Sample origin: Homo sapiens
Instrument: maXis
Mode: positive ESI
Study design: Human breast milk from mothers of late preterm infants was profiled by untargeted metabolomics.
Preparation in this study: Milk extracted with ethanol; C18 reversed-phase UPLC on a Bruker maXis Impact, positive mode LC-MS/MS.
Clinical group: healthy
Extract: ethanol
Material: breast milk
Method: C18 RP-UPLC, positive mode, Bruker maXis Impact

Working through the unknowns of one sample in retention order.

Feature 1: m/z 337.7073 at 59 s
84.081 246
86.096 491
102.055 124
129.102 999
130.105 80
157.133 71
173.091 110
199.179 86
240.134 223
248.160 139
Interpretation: Fragments with one fitting formula: 102.055 C4H8NO2+, 86.096 C5H12N+, 84.081 C5H10N+. Often a marker: 86.096 (leucine or isoleucine immonium), 84.081 (lysine or pipecolate immonium); isomers are possible. No confident formula. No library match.

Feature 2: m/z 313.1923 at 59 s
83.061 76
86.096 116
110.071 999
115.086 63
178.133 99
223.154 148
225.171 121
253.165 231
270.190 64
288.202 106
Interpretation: Fragments with one fitting formula: 115.086 C5H11N2O+, 86.096 C5H12N+, 83.061 C4H7N2+. No confident formula. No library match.

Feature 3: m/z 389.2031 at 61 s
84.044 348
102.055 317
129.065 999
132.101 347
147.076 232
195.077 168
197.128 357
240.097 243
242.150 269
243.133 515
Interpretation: Tentatively Glu-Gln-Leu, CC(C)CC(NC(=O)C(CCC(N)=O)NC(=O)C(N)CCC(=O)O)C(=O)O or a related isomer (C16H28N4O7, [M+H]+). Class: Carboxylic acids and derivatives.
Peak formulas, by exact mass: 84.044 C4H6NO+ | 102.055 C4H8NO2+ | 129.065 C5H9N2O2+ | 132.101 C6H14NO2+ | 147.076 C5H11N2O3+ | 195.077 C9H11N2O3+ | 197.128 C10H17N2O2+ | 240.097 C10H14N3O4+ | 242.150 C11H20N3O3+ | 243.133 C11H19N2O4+
Chance of each structure for C16H28N4O7 [M+H]+: Glu-Gln-Leu, CC(C)CC(NC(=O)C(CCC(N)=O)NC(=O)C(N)CCC(=O)O)C(=O)O (24%) | Glu-Gln-Ile, CCC(C)C(NC(=O)C(CCC(N)=O)NC(=O)C(N)CCC(=O)O)C(=O)O (6%) | Gln-Glu-Leu, CC(C)CC(NC(=O)C(CCC(=O)O)NC(=O)C(N)CCC(N)=O)C(=O)O (3%) | other (67%)

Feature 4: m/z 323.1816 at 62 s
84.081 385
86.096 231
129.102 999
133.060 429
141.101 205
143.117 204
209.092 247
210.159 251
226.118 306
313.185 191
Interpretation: Losses from the precursor: C6H12O6 to 143.117. Fragments with one fitting formula: 86.096 C5H12N+, 84.081 C5H10N+. Often a marker: 86.096 (leucine or isoleucine immonium), 84.081 (lysine or pipecolate immonium); isomers are possible. No confident formula. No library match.

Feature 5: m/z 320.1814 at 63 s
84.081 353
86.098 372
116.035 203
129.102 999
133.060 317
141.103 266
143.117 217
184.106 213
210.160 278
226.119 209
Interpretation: Ion formula probably C13H26N3O6+. The call may need more than this one scan.
Peak formulas, by exact mass: 84.081 C5H10N+ | 116.035 C4H6NO3+ | 133.060 C4H9N2O3+ | 143.117 C7H15N2O+ | 210.160 C11H20N3O+ | 226.119 C12H18O4+•

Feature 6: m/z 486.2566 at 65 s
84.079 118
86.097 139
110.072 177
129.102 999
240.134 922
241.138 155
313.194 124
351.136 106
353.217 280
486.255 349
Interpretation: Fragments with one fitting formula: 86.097 C5H12N+. No confident formula. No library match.

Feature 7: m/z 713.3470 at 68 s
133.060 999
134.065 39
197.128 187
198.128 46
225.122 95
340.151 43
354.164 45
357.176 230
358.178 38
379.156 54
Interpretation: Ion formula probably C30H49N8O12+. Another ion of the same compound would help confirm this.
Peak formulas, by exact mass: 133.060 C4H9N2O3+ | 197.128 C10H17N2O2+ | 198.128 C14H16N+ | 225.122 C11H17N2O3+

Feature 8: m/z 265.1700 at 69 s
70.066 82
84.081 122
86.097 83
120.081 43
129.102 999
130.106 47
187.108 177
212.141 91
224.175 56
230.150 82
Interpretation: Fragments with one fitting formula: 86.097 C5H12N+, 84.081 C5H10N+, 70.066 C4H8N+. No confident formula. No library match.

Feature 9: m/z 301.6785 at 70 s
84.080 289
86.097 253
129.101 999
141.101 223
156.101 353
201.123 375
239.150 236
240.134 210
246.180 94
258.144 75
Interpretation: Fragments with one fitting formula: 86.097 C5H12N+, 84.080 C5H10N+. Often a marker: 86.097 (leucine or isoleucine immonium), 84.080 (lysine or pipecolate immonium); isomers are possible. No confident formula. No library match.

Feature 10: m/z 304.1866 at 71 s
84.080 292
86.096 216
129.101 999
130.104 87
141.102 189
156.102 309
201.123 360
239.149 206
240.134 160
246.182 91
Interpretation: Ion formula probably C13H26N3O5+.
Peak formulas, by exact mass: 84.080 C5H10N+ | 86.096 C5H12N+ | 141.102 C7H13N2O+ | 156.102 C8H14NO2+ | 201.123 C9H17N2O3+ | 240.134 C11H18N3O3+

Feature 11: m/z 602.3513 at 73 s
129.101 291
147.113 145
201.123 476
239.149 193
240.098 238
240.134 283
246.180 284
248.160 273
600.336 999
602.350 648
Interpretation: Ion C26H48N7O9+, likely [M+H]+ of C26H47N7O9; structure open.
Peak formulas, by exact mass: 147.113 C6H15N2O2+ | 201.123 C9H17N2O3+ | 240.134 C11H18N3O3+ | 246.180 C11H24N3O3+ | 602.350 C26H48N7O9+ (precursor)
Chance of each structure for C26H47N7O9 [M+H]+: CCC(C)C(NC(=O)C(N)CC(=O)O)C(=O)NC(CCC(N)=O)C(=O)NC(CCCCN)C(=O)NC(C(=O)O)C(C)C (in silico) (10%) | CC(C)CC(NC(=O)C(N)CC(=O)O)C(=O)NC(CCC(N)=O)C(=O)NC(CCCCN)C(=O)NC(C(=O)O)C(C)C (in silico) (3%) | other (87%)

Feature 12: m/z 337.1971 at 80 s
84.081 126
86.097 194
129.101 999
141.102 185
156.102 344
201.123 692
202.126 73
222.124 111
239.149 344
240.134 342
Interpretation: Fragments with one fitting formula: 156.102 C8H14NO2+, 141.102 C7H13N2O+, 86.097 C5H12N+, 84.081 C5H10N+. Often a marker: 86.097 (leucine or isoleucine immonium); isomers are possible. No confident formula. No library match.

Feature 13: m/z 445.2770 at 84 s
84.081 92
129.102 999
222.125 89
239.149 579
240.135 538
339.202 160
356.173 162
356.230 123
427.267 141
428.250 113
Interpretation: Losses from the precursor: NH3 to 428.250, H2O to 427.267. Fragments with one fitting formula: 84.081 C5H10N+. Ranked ion formulas (unconfirmed): C22H38N4NaO4+ (score 0.18, explains 80%). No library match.

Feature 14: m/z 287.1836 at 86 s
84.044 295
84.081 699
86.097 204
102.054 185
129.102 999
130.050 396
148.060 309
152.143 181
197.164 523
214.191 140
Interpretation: Fragments with one fitting formula: 152.143 C10H18N+, 86.097 C5H12N+, 84.081 C5H10N+, 84.044 C4H6NO+. Often a marker: 86.097 (leucine or isoleucine immonium), 84.081 (lysine or pipecolate immonium), 84.044 (glutamate or glutamine fragment); isomers are possible. No confident formula. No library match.

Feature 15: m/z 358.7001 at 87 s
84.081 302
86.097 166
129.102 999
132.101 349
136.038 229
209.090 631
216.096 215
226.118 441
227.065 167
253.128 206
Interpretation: Fragments with one fitting formula: 84.081 C5H10N+. Often a marker: 84.081 (lysine or pipecolate immonium); isomers are possible. No confident formula. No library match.

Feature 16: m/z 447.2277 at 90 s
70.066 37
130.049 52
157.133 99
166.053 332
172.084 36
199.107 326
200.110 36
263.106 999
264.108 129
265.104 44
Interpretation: Likely magnesium adduct ion: MgC15H36N4O8Na+.

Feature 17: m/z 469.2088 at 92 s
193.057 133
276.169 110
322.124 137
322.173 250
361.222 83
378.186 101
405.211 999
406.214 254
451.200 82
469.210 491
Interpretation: Ion C19H34N4NaO6S+, likely [M+Na]+ of C19H34N4O6S; structure open.

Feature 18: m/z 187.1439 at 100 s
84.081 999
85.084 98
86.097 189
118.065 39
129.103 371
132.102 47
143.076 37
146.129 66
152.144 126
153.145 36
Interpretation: Ion C9H19N2O2+, likely [M+H]+ of C9H18N2O2; structure open.
Peak formulas, by exact mass: 84.081 C5H10N+ | 86.097 C5H12N+ | 132.102 C6H14NO2+

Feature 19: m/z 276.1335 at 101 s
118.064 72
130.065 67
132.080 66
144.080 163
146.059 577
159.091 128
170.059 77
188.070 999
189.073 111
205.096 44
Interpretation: [M+H]+ of C14H17N3O3; probably Alanyl-tryptophan, CC(N)C(=O)NC(Cc1c[nH]c2ccccc12)C(=O)O or a near isomer. Class: Carboxylic acids and derivatives.
Peak formulas, by exact mass: 118.064 C8H8N+ | 130.065 C9H8N+ | 132.080 C9H10N+ | 144.080 C10H10N+ | 146.059 C9H8NO+ | 159.091 C10H11N2+ | 170.059 C11H8NO+ | 188.070 C11H10NO2+ | 205.096 C11H13N2O2+
Chance of each structure for C14H17N3O3 [M+H]+: Alanyl-tryptophan, CC(N)C(=O)NC(Cc1c[nH]c2ccccc12)C(=O)O (71%) | other (29%)

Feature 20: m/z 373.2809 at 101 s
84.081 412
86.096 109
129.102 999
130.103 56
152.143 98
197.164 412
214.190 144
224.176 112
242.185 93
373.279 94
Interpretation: Tentatively Leu-Lys-Leu, CC(C)CC(N)C(=O)NC(CCCCN)C(=O)NC(CC(C)C)C(=O)O or a related isomer (C18H36N4O4, [M+H]+). Class: Polypeptides.
Peak formulas, by exact mass: 84.081 C5H10N+ | 86.096 C5H12N+ | 152.143 C10H18N+ | 197.164 C11H21N2O+ | 214.190 C11H24N3O+ | 242.185 C12H24N3O2+ | 373.279 C18H37N4O4+ (precursor)

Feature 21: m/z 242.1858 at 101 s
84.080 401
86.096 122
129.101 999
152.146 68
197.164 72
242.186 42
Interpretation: Ion C12H24N3O2+, likely [M+H]+ of C12H23N3O2; structure open. Class: Carboxylic acids and derivatives.
Peak formulas, by exact mass: 84.080 C5H10N+ | 86.096 C5H12N+ | 197.164 C11H21N2O+ | 242.186 C12H24N3O2+ (precursor)

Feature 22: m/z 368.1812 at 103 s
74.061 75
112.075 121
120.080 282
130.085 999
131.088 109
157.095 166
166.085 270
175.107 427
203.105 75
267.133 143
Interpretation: Tentatively Thr-Thr-Phe, CC(O)C(N)C(=O)NC(C(=O)NC(Cc1ccccc1)C(=O)O)C(C)O or a related isomer (C17H25N3O6, [M+H]+). Class: Polypeptides.
Peak formulas, by exact mass: 74.061 C3H8NO+ | 112.075 C6H10NO+ | 120.080 C8H10N+ | 130.085 C6H12NO2+ | 166.085 C9H12NO2+ | 175.107 C7H15N2O3+ | 203.105 C13H15O2+ | 267.133 C13H19N2O4+
Chance of each structure for C17H25N3O6 [M+H]+: Thr-Thr-Phe, CC(O)C(N)C(=O)NC(C(=O)NC(Cc1ccccc1)C(=O)O)C(C)O (62%) | other (38%)

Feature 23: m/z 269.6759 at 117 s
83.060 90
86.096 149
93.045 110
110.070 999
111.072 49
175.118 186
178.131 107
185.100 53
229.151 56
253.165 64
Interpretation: No confident formula. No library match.

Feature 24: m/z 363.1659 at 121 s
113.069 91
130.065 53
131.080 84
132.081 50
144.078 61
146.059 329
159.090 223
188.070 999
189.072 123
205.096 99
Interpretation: [M+H]+ of C17H22N4O5; probably CC(O)C(NC(=O)CN)C(=O)NC(Cc1c[nH]c2ccccc12)C(=O)O or a near isomer. Class: Carboxylic acids and derivatives.
Peak formulas, by exact mass: 130.065 C9H8N+ | 132.081 C9H10N+ | 146.059 C9H8NO+ | 159.090 C10H11N2+ | 188.070 C11H10NO2+ | 205.096 C11H13N2O2+
Chance of each structure for C17H22N4O5 [M+H]+: CC(O)C(NC(=O)CN)C(=O)NC(Cc1c[nH]c2ccccc12)C(=O)O (76%) | other (24%)

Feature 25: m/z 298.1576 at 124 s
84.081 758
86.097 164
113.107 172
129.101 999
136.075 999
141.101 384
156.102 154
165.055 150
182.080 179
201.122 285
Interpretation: Fragments with one fitting formula: 156.102 C8H14NO2+, 113.107 C6H13N2+, 86.097 C5H12N+, 84.081 C5H10N+. Often a marker: 86.097 (leucine or isoleucine immonium), 84.081 (lysine or pipecolate immonium); isomers are possible. Ranked ion formulas (unconfirmed): C14H24N3O2S+ (score 0.21, explains 82%). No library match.

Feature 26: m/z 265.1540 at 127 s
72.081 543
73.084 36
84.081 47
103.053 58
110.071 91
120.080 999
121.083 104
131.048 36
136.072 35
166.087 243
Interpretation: Ion C14H21N2O3+, likely [M+H]+ of C14H20N2O3; structure open.
Peak formulas, by exact mass: 72.081 C4H10N+ | 84.081 C5H10N+ | 103.053 C8H7+ | 120.080 C8H10N+ | 166.087 C9H12NO2+
Chance of each structure for C14H20N2O3 [M+H]+: Valylphenylalanine, CC(C)C(N)C(=O)NC(Cc1ccccc1)C(=O)O (10%) | other (90%)

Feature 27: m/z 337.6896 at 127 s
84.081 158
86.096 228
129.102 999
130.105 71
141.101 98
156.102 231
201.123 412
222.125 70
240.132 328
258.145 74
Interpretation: Fragments with one fitting formula: 86.096 C5H12N+, 84.081 C5H10N+. Often a marker: 86.096 (leucine or isoleucine immonium), 84.081 (lysine or pipecolate immonium); isomers are possible. No confident formula. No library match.

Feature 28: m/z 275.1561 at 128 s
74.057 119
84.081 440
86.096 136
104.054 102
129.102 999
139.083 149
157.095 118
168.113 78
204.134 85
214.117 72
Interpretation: Fragments with one fitting formula: 86.096 C5H12N+, 84.081 C5H10N+. Often a marker: 84.081 (lysine or pipecolate immonium); isomers are possible. No confident formula. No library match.

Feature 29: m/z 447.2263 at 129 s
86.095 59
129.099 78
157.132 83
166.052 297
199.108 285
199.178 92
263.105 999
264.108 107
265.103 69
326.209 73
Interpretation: Likely magnesium adduct ion: MgC15H36N4O8Na+.

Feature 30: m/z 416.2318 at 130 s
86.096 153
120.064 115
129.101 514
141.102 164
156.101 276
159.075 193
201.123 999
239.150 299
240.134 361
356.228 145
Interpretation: Fragments with one fitting formula: 159.075 C6H11N2O3+, 120.064 C4H10NO3+, 86.096 C5H12N+. Often a marker: 86.096 (leucine or isoleucine immonium); isomers are possible. No confident formula. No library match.

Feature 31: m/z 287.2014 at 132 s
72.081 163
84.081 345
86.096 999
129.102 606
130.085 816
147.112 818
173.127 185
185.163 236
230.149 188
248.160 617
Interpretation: Fragments with one fitting formula: 86.096 C5H12N+, 84.081 C5H10N+, 72.081 C4H10N+. Often a marker: 86.096 (leucine or isoleucine immonium), 84.081 (lysine or pipecolate immonium); isomers are possible. No confident formula. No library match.

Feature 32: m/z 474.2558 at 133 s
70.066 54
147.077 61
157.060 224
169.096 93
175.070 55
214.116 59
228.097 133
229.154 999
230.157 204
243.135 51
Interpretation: Ion C20H36N5O8+, likely [M+H]+ of C20H35N5O8; structure open.
Peak formulas, by exact mass: 70.066 C4H8N+ | 147.077 C5H11N2O3+ | 157.060 C6H9N2O3+ | 169.096 C8H13N2O2+ | 175.070 C6H11N2O4+ | 228.097 C9H14N3O4+ | 229.154 C11H21N2O3+
Chance of each structure for C20H35N5O8 [M+H]+: CC(C)CC(NC(=O)C1CCCN1C(=O)C(C)NC(=O)C(CO)NC(=O)C(N)CO)C(=O)O (in silico) (12%) | other (88%)

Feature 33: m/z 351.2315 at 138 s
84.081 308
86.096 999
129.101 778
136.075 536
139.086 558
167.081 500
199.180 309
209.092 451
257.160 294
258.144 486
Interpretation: Fragments with one fitting formula: 86.096 C5H12N+, 84.081 C5H10N+. Often a marker: 86.096 (leucine or isoleucine immonium), 84.081 (lysine or pipecolate immonium); isomers are possible. No confident formula. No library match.

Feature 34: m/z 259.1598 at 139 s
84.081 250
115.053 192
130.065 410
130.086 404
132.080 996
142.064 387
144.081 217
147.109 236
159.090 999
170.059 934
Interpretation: Fragments with one fitting formula: 84.081 C5H10N+. Often a marker: 84.081 (lysine or pipecolate immonium); isomers are possible. No confident formula. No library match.
